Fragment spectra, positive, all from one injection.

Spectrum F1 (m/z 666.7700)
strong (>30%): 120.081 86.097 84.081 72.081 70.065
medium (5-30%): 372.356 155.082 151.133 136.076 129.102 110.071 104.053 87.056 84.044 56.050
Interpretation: By mass alone: 155.082 C7H11N2O2+, 136.076 C8H10NO+, 120.081 C8H10N+, 110.071 C5H8N3+, 87.056 C3H7N2O+, 86.097 C5H12N+, 84.081 C5H10N+, 84.044 C4H6NO+, 72.081 C4H10N+, 70.065 C4H8N+, 56.050 C3H6N+. Formula: undetermined. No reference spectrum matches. tR 309 s.

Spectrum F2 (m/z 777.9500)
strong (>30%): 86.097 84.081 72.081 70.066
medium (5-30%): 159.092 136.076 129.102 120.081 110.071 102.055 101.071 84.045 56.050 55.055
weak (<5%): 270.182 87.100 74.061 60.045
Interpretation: By mass alone: 159.092 C10H11N2+, 136.076 C8H10NO+, 129.102 C6H13N2O+, 120.081 C8H10N+, 110.071 C5H8N3+, 102.055 C4H8NO2+, 101.071 C4H9N2O+, 86.097 C5H12N+, 84.081 C5H10N+, 84.045 C4H6NO+, 72.081 C4H10N+, 70.066 C4H8N+, 56.050 C3H6N+, 55.055 C4H7+. Formula: undetermined. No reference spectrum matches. tR 256 s.

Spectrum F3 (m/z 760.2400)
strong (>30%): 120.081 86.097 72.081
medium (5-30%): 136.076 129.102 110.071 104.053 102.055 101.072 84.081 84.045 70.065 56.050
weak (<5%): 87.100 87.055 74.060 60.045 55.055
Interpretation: By mass alone: 136.076 C8H10NO+, 129.102 C6H13N2O+, 120.081 C8H10N+, 110.071 C5H8N3+, 102.055 C4H8NO2+, 101.072 C4H9N2O+, 86.097 C5H12N+, 84.081 C5H10N+, 84.045 C4H6NO+, 72.081 C4H10N+, 70.065 C4H8N+, 56.050 C3H6N+. Formula: undetermined. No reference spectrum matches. tR 310 s.

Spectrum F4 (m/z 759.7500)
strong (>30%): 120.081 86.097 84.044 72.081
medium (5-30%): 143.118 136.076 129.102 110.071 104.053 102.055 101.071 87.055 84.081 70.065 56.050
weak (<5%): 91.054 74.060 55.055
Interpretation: By mass alone: 143.118 C7H15N2O+, 136.076 C8H10NO+, 129.102 C6H13N2O+, 120.081 C8H10N+, 110.071 C5H8N3+, 102.055 C4H8NO2+, 101.071 C4H9N2O+, 87.055 C3H7N2O+, 86.097 C5H12N+, 84.081 C5H10N+, 84.044 C4H6NO+, 72.081 C4H10N+, 70.065 C4H8N+, 56.050 C3H6N+. Ranked ion formulas (unconfirmed): C53H95N2+, score 0.15. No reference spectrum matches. tR 322 s.

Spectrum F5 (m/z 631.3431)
strong (>30%): 288.203 [C12H26N5O3+] 201.124 [C9H17N2O3+] 175.119 [C6H15N4O2+] 129.102 [C6H13N2O+] 86.097 [C5H12N+] 84.081 [C5H10N+] 72.081 [C4H10N+] 70.065 [C4H8N+]
medium (5-30%): 631.339 [precursor] 229.118 [C10H17N2O4+] 215.139 [C10H19N2O3+] 158.093 [C6H12N3O2+] 156.114 [C7H14N3O+] 147.113 [C6H15N2O2+] 130.086 [C6H12NO2+] 116.071 [C5H10NO2+] 110.071 [C5H8N3+] 84.045 [C4H6NO+]
Interpretation: Best ion formula, uncertain: C26H47N8O10+. Confidence 0.88. tR 134 s.

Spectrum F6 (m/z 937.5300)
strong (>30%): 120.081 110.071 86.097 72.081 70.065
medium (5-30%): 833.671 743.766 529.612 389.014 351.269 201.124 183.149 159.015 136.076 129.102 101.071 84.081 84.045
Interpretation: By mass alone: 136.076 C8H10NO+, 129.102 C6H13N2O+, 120.081 C8H10N+, 110.071 C5H8N3+, 101.071 C4H9N2O+, 86.097 C5H12N+, 84.081 C5H10N+, 84.045 C4H6NO+, 72.081 C4H10N+, 70.065 C4H8N+. Formula: undetermined. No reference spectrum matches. tR 223 s.

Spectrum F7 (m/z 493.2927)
strong (>30%): 329.246 [C20H34NaO2+] 187.037 [C9H8NaO3+]
medium (5-30%): 493.289 [precursor] 119.085 [C9H11+] 59.011
Interpretation: Best ion formula, uncertain: C29H42NaO5+. Confidence 0.84. tR 512 s.

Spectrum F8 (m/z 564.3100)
strong (>30%): 120.081 [C8H10N+]
medium (5-30%): 564.313 [precursor] 276.133 258.144 240.135 [C11H18N3O3+] 165.103 [C9H13N2O+] 147.113 [C6H15N2O2+] 136.062 [C5H6N5+] 130.087 [C6H12NO2+] 129.102 [C6H13N2O+] 115.087 [C5H11N2O+] 110.071 [C5H8N3+] 101.071 [C4H9N2O+] 86.097 [C5H12N+] 84.081 [C5H10N+] 84.045 [C4H6NO+] 72.081 [C4H10N+] 70.065 [C4H8N+]
Interpretation: Ion C24H43N7NaO7+, likely [M+Na]+ of C24H43N7O7; structure open. This ion alone may not settle the call. Confidence 0.82. tR 28 s.

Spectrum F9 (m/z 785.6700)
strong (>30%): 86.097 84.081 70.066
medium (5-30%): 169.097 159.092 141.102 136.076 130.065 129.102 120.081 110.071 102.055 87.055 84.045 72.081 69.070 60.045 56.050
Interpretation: By mass alone: 169.097 C8H13N2O2+, 159.092 C10H11N2+, 141.102 C7H13N2O+, 136.076 C8H10NO+, 130.065 C9H8N+, 129.102 C6H13N2O+, 120.081 C8H10N+, 110.071 C5H8N3+, 102.055 C4H8NO2+, 87.055 C3H7N2O+, 86.097 C5H12N+, 84.081 C5H10N+, 84.045 C4H6NO+, 72.081 C4H10N+, 70.066 C4H8N+, 69.070 C5H9+, 60.045 C2H6NO+, 56.050 C3H6N+. Formula: undetermined. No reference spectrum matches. tR 263 s.

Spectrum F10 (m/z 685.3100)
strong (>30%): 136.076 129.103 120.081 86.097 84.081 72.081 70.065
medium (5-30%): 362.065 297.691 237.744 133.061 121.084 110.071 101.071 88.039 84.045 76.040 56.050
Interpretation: By mass alone: 136.076 C8H10NO+, 129.103 C6H13N2O+, 120.081 C8H10N+, 110.071 C5H8N3+, 101.071 C4H9N2O+, 88.039 C3H6NO2+, 86.097 C5H12N+, 84.081 C5H10N+, 84.045 C4H6NO+, 76.040 C2H6NO2+, 72.081 C4H10N+, 70.065 C4H8N+, 56.050 C3H6N+. Formula: undetermined. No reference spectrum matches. tR 337 s.

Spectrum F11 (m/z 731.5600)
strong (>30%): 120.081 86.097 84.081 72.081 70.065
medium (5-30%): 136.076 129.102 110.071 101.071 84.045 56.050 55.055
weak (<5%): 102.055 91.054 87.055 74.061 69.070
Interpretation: By mass alone: 136.076 C8H10NO+, 129.102 C6H13N2O+, 120.081 C8H10N+, 110.071 C5H8N3+, 101.071 C4H9N2O+, 86.097 C5H12N+, 84.081 C5H10N+, 84.045 C4H6NO+, 72.081 C4H10N+, 70.065 C4H8N+, 56.050 C3H6N+, 55.055 C4H7+. Formula: undetermined. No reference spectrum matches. tR 292 s.

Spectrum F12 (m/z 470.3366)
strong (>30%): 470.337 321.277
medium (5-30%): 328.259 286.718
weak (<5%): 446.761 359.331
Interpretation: Ranked ion formulas (unconfirmed): C28H44N3O3+, score 0.16. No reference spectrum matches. tR 449 s.

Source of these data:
Sample origin: Mus musculus
MS platform: Q Exactive
Study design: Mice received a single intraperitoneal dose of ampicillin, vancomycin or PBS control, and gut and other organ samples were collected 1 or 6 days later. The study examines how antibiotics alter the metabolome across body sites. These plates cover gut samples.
Material: caecum
Method: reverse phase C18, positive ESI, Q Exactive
Extract: methanol-water (1:1)
Study: ABX 3D Mouse Plates 1-16
Accession: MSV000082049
